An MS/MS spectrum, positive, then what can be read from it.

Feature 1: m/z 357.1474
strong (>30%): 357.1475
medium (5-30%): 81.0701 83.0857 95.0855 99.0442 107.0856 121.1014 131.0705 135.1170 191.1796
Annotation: Small ions: 131.0705 C6H11O3+, 121.1014 C9H13+, 107.0856 C8H11+, 99.0442 C5H7O2+, 95.0855 C7H11+. Ranked ion formulas (unconfirmed): C16H25N2O5S+ 0.14. Retention time: 10.4 min.

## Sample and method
Source given for the study: environmental samples
Mass spectrometer: Q Exactive
Preparation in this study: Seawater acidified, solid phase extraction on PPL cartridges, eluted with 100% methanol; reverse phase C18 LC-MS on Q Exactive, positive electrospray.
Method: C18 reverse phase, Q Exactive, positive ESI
Extract: solid phase extraction (PPL), methanol
Material: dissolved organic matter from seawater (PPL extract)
Data set: Lab ETNP 2017 and 2018
Keywords: DOM, marine metabolomes
